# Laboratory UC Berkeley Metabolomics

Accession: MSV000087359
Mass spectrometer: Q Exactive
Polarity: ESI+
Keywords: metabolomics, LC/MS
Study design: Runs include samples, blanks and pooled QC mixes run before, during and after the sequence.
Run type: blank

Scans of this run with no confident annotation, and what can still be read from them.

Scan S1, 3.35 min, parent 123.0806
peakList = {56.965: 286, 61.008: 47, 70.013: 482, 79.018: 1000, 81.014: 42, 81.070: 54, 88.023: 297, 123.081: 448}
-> C8H11O+; most likely C8H10O as [M+H]+. No structure assigned.

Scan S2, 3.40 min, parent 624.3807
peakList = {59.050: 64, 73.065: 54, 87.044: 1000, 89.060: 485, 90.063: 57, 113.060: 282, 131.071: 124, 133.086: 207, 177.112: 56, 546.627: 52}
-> Small ions: 133.086 C6H13O3+, 131.071 C6H11O3+, 113.060 C6H9O2+, 89.060 C4H9O2+, 87.044 C4H7O2+, 73.065 C4H9O+, 59.050 C3H7O+. No confident formula. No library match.

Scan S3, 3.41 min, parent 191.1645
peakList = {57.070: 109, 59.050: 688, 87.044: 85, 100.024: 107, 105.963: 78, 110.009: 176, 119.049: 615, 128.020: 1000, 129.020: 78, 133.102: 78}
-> Best ion formula, uncertain: C10H23O3+. This spectrum alone may not be enough to confirm it. Much of the strong signal is not assigned to this ion.

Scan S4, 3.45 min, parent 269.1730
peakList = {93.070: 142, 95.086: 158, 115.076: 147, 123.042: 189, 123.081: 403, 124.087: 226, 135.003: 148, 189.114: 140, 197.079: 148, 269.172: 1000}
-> Small ions: 124.087 C6H10N3+, 123.081 C8H11O+, 115.076 C6H11O2+, 95.086 C7H11+, 93.070 C7H9+. No confident formula. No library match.

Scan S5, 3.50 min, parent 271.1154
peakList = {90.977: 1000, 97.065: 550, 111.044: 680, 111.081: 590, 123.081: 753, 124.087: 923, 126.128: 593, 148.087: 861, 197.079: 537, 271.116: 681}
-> Small ions: 148.087 C8H10N3+, 124.087 C6H10N3+, 111.081 C7H11O+, 97.065 C6H9O+. No confident formula. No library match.

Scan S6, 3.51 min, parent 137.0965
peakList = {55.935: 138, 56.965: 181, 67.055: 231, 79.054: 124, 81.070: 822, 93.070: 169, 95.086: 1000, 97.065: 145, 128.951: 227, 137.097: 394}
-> C9H13O+; most likely C9H12O as [M+H]+. No structure assigned. Confidence 0.81.
Annotated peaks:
m/z 67.055 C5H7+
m/z 79.054 C6H7+
m/z 81.070 C6H9+
m/z 93.070 C7H9+
m/z 95.086 C7H11+
m/z 97.065 C6H9O+
m/z 137.097 C9H13O+ (precursor)

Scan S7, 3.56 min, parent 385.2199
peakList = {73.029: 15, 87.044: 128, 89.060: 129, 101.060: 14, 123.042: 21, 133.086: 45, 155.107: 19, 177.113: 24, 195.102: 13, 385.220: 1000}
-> C18H34NaO7+; most likely C18H34O7 as [M+Na]+. No structure assigned. Another ion of the same compound would help confirm this. Confidence 0.87.
Annotated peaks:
m/z 73.029 C3H5O2+
m/z 87.044 C4H7O2+
m/z 89.060 C4H9O2+
m/z 101.060 C5H9O2+
m/z 123.042 C5H8NaO2+
m/z 133.086 C6H13O3+
m/z 155.107 C9H15O2+
m/z 177.113 C8H17O4+
m/z 195.102 C11H15O3+
m/z 385.220 C18H34NaO7+ (precursor)

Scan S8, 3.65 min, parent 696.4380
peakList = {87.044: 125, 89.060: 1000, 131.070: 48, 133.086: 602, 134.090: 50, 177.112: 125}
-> Likely HO-PEG15-OH, OCCOCCOCCOCCOCCOCCOCCOCCOCCOCCOCCOCCOCCOCCOCCO (C30H62O16, [M+NH4]+). Confidence 0.89.
Annotated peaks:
m/z 87.044 C4H7O2+
m/z 89.060 C4H9O2+ (piece *CCOCCO)
m/z 131.070 C6H11O3+
m/z 133.086 C6H13O3+ (piece *CCOCCOCCO)
m/z 177.112 C8H17O4+ (piece *CCOCCOCCOCCO)
Possible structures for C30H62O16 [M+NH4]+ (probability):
HO-PEG15-OH, OCCOCCOCCOCCOCCOCCOCCOCCOCCOCCOCCOCCOCCOCCOCCO: 89%
other: 11%

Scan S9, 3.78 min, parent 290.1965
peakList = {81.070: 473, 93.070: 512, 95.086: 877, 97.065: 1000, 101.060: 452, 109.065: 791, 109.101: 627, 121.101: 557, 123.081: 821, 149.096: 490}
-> C14H28NO5+; most likely C14H24O5 as [M+NH4]+. No structure assigned. Confidence 0.89.
Annotated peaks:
m/z 81.070 C6H9+
m/z 93.070 C7H9+
m/z 95.086 C7H11+
m/z 97.065 C6H9O+
m/z 101.060 C5H9O2+
m/z 109.065 C7H9O+
m/z 109.101 C8H13+
m/z 121.101 C9H13+
m/z 123.081 C8H11O+
m/z 149.096 C10H13O+

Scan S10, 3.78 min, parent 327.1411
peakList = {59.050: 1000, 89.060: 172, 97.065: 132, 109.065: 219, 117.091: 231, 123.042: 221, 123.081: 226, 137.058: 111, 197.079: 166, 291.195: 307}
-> Best ion formula, uncertain: C14H24NaO7+. This spectrum alone may not be enough to confirm it. Confidence 0.61.
Annotated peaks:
m/z 59.050 C3H7O+
m/z 89.060 C4H9O2+
m/z 97.065 C6H9O+
m/z 109.065 C7H9O+
m/z 117.091 C6H13O2+
m/z 123.042 C5H8NaO2+
m/z 123.081 C8H11O+
m/z 137.058 C6H10NaO2+
m/z 197.079 C8H14NaO4+

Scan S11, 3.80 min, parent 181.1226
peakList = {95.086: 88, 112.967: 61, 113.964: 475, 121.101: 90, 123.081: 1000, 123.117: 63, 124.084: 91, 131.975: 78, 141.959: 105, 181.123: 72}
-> Best ion formula, uncertain: C11H17O2+. This spectrum alone may not be enough to confirm it. Confidence 0.74.
Annotated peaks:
m/z 95.086 C7H11+
m/z 121.101 C9H13+
m/z 123.081 C8H11O+
m/z 123.117 C9H15+
m/z 181.123 C11H17O2+ (precursor)
Possible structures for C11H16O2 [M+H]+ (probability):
Dihydroactinidiolide, CC1(C)CCCC2(C)OC(=O)C=C12: 36%
other: 64%

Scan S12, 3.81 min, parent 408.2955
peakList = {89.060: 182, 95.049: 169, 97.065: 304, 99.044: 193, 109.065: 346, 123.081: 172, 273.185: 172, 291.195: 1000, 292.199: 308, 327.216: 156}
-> Small ions: 123.081 C8H11O+, 109.065 C7H9O+, 99.044 C5H7O2+, 97.065 C6H9O+, 95.049 C6H7O+, 89.060 C4H9O2+. No confident formula. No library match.

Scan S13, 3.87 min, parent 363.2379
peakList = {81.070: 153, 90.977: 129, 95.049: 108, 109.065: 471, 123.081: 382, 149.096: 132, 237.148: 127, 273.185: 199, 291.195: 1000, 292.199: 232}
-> C18H35O7+; most likely C18H34O7 as [M+H]+. No structure assigned. Confidence 0.81.
Annotated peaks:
m/z 81.070 C6H9+
m/z 95.049 C6H7O+
m/z 109.065 C7H9O+
m/z 123.081 C8H11O+
m/z 149.096 C10H13O+
m/z 273.185 C18H25O2+
m/z 291.195 C18H27O3+

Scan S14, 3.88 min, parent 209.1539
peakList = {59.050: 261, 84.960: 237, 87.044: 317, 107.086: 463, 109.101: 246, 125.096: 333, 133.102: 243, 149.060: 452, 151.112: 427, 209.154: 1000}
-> C13H21O2+; most likely C13H20O2 as [M+H]+. No structure assigned. Confidence 0.84.
Annotated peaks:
m/z 59.050 C3H7O+
m/z 87.044 C4H7O2+
m/z 107.086 C8H11+
m/z 109.101 C8H13+
m/z 125.096 C8H13O+
m/z 133.102 C10H13+
m/z 151.112 C10H15O+
m/z 209.154 C13H21O2+ (precursor)

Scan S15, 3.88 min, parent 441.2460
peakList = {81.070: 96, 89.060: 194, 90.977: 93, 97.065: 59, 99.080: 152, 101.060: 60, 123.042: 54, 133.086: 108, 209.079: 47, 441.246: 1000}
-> Small ions: 133.086 C6H13O3+, 101.060 C5H9O2+, 99.080 C6H11O+, 97.065 C6H9O+, 89.060 C4H9O2+, 81.070 C6H9+. No confident formula. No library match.

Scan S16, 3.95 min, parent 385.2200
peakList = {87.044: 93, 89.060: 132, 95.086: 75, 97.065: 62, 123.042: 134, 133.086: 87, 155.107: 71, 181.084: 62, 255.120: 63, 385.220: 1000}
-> C18H34NaO7+; most likely C18H34O7 as [M+Na]+. No structure assigned. Another ion of the same compound would help confirm this. Confidence 0.70.
Annotated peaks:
m/z 87.044 C4H7O2+
m/z 89.060 C4H9O2+
m/z 95.086 C7H11+
m/z 97.065 C6H9O+
m/z 123.042 C5H8NaO2+
m/z 133.086 C6H13O3+
m/z 155.107 C9H15O2+
m/z 181.084 C8H14NaO3+
m/z 255.120 C11H20NaO5+
m/z 385.220 C18H34NaO7+ (precursor)

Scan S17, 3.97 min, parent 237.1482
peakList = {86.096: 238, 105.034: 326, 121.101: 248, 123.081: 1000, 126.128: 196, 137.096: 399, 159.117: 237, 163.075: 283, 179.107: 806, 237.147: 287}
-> Small ions: 159.117 C12H15+, 137.096 C9H13O+, 126.128 C8H16N+, 123.081 C8H11O+, 121.101 C9H13+, 86.096 C5H12N+. No confident formula. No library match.

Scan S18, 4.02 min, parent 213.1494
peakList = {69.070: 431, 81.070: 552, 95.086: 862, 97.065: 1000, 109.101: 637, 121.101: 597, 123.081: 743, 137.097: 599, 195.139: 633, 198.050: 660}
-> Losses from the precursor: H2O to 195.139. Small ions: 137.097 C9H13O+, 123.081 C8H11O+, 121.101 C9H13+, 109.101 C8H13+, 97.065 C6H9O+, 95.086 C7H11+, 81.070 C6H9+, 69.070 C5H9+. No confident formula. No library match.

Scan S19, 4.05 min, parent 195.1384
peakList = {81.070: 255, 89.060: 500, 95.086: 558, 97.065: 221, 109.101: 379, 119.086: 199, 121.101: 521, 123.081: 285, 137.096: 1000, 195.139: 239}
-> C12H19O2+; most likely C12H18O2 as [M+H]+. No structure assigned. Confidence 0.81.
Annotated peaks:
m/z 81.070 C6H9+
m/z 95.086 C7H11+
m/z 97.065 C6H9O+
m/z 109.101 C8H13+
m/z 119.086 C9H11+
m/z 121.101 C9H13+
m/z 123.081 C8H11O+
m/z 137.096 C9H13O+
m/z 195.139 C12H19O2+ (precursor)

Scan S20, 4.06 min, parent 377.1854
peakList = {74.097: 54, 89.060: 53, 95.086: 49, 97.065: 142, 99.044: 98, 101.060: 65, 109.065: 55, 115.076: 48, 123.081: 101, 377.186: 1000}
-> Small ions: 123.081 C8H11O+, 115.076 C6H11O2+, 109.065 C7H9O+, 101.060 C5H9O2+, 99.044 C5H7O2+, 97.065 C6H9O+, 95.086 C7H11+, 89.060 C4H9O2+, 74.097 C4H12N+. Formula candidates: C23H25N2O3+, score 0.27. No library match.

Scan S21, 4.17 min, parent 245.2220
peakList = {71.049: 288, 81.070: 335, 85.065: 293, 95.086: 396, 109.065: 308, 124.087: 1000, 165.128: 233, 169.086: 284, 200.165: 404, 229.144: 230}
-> Losses from the precursor: C2H7N to 200.165. Small ions: 85.065 C5H9O+, 71.049 C4H7O+. No confident formula. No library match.

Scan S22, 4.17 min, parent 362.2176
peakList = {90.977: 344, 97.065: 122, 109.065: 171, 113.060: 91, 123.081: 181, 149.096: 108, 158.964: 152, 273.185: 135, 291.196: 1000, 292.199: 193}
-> Best ion formula, uncertain: C17H32NO7+. A better scan would help confirm this. Much of the strong signal is not assigned to this ion.

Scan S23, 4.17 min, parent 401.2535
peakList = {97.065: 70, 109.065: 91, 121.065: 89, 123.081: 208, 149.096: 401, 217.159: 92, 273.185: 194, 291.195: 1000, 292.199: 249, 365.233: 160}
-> C21H37O7+; most likely C21H36O7 as [M+H]+. No structure assigned. Confidence 0.85.
Annotated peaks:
m/z 97.065 C6H9O+
m/z 109.065 C7H9O+
m/z 121.065 C8H9O+
m/z 123.081 C8H11O+
m/z 149.096 C10H13O+
m/z 217.159 C15H21O+
m/z 273.185 C18H25O2+
m/z 291.195 C18H27O3+
m/z 365.233 C21H33O5+

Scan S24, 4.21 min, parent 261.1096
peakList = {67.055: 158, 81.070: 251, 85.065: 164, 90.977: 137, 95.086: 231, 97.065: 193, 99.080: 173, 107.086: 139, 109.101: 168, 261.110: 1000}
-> Small ions: 109.101 C8H13+, 107.086 C8H11+, 99.080 C6H11O+, 97.065 C6H9O+, 95.086 C7H11+, 85.065 C5H9O+, 81.070 C6H9+, 67.055 C5H7+. No confident formula. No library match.

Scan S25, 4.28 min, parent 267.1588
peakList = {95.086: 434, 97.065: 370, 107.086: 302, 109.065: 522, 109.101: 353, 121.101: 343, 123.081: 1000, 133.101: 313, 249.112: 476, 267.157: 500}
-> Losses from the precursor: C6H10O4 to 121.101. Small ions: 133.101 C10H13+, 123.081 C8H11O+, 121.101 C9H13+, 109.101 C8H13+, 109.065 C7H9O+, 107.086 C8H11+, 97.065 C6H9O+, 95.086 C7H11+. No confident formula. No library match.

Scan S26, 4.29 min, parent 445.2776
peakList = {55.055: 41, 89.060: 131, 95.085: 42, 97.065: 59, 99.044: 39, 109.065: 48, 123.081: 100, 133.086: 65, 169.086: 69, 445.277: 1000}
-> Small ions: 169.086 C9H13O3+, 133.086 C6H13O3+, 123.081 C8H11O+, 109.065 C7H9O+, 99.044 C5H7O2+, 97.065 C6H9O+, 95.085 C7H11+, 89.060 C4H9O2+, 55.055 C4H7+. No confident formula. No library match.

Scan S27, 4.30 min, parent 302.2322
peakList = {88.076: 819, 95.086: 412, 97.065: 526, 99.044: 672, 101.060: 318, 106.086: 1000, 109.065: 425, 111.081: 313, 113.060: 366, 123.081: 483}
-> Best ion formula, uncertain: C16H32NO4+. This spectrum alone may not be enough to confirm it. Confidence 0.67.
Annotated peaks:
m/z 95.086 C7H11+
m/z 97.065 C6H9O+
m/z 99.044 C5H7O2+
m/z 101.060 C5H9O2+
m/z 109.065 C7H9O+
m/z 111.081 C7H11O+
m/z 113.060 C6H9O2+
m/z 123.081 C8H11O+

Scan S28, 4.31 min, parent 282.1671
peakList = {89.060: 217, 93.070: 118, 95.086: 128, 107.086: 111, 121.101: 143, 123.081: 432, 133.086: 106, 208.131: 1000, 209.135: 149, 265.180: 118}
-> Small ions: 133.086 C6H13O3+, 95.086 C7H11+, 89.060 C4H9O2+. No confident formula. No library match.

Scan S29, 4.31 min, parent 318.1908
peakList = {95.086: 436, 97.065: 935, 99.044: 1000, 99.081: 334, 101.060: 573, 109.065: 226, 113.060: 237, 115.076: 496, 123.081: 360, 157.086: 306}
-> C15H28NO6+; most likely C15H24O6 as [M+NH4]+. No structure assigned. Confidence 0.86.
Annotated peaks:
m/z 95.086 C7H11+
m/z 97.065 C6H9O+
m/z 99.044 C5H7O2+
m/z 99.081 C6H11O+
m/z 101.060 C5H9O2+
m/z 109.065 C7H9O+
m/z 113.060 C6H9O2+
m/z 115.076 C6H11O2+
m/z 123.081 C8H11O+
m/z 157.086 C8H13O3+
Possible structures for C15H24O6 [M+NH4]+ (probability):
CC=COC1C(C2COC(C)(C)O2)OC2OC(C)(C)OC21: 11%
other: 89%

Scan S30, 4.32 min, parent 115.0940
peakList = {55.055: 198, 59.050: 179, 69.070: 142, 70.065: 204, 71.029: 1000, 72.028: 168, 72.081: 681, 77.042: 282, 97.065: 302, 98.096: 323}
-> No confident formula. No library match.
